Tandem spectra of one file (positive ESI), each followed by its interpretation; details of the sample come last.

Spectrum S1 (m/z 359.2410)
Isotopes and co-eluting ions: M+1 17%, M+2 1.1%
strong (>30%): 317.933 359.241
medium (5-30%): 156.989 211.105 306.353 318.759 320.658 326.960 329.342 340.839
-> No confident match or formula. It comes off at 769 s. Energy setting: 15.

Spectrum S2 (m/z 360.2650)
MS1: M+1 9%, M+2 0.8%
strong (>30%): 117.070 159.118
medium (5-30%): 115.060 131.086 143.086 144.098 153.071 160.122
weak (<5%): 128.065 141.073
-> Fragments with one fitting formula: 159.118 C12H15+, 143.086 C11H11+, 131.086 C10H11+, 117.070 C9H9+. Candidate ion formulas, none certain: C21H34N3O2+ 0.38. It comes off at 420 s. Energy setting: 15.

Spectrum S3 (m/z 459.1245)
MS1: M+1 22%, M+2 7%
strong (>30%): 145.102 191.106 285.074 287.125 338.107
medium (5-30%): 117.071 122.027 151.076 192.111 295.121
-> Fragments with one fitting formula: 145.102 C11H13+. Candidate ion formulas, none certain: C18H23N2O12+ 0.26. It comes off at 190 s. Energy setting: 15.

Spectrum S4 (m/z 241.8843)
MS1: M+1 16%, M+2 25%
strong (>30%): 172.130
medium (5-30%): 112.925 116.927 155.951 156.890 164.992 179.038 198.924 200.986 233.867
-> No confident match or formula. It comes off at 815 s. Energy setting: 15.

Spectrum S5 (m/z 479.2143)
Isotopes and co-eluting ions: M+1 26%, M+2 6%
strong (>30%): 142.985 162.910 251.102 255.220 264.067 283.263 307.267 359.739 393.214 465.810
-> Neutral losses: C3H2O3 to 393.214. It comes off at 488 s. Energy setting: 15.

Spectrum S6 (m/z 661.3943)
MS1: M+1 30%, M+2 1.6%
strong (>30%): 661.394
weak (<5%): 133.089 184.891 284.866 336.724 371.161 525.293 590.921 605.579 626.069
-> Ion formula probably C35H58NaO10+. Another ion of the same compound would help confirm this. It comes off at 539 s. Energy setting: 15.

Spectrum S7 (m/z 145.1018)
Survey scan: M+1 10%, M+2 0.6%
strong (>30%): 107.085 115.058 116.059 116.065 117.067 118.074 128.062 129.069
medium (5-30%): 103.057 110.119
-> Ion formula C11H13+; adduct and structure open. Possibly formed in the source. Much of the strong signal is not assigned to this ion. It comes off at 280 s. Energy setting: 15.

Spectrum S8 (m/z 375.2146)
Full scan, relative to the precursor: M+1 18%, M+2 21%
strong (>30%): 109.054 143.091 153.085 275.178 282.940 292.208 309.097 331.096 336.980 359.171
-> Ion formula probably C22H31O5+. The call may need more than this one scan. Much of the strong signal is not assigned to this ion. It comes off at 500 s. Energy setting: 15.

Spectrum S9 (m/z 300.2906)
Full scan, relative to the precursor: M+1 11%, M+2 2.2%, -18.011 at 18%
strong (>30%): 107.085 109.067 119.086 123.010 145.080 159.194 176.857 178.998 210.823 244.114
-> Ion formula probably C18H38NO2+. A better scan would help confirm this. Much of the strong signal is not assigned to this ion. It comes off at 496 s. Energy setting: 15.

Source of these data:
Instrument: Waters SYNAPT G2-S
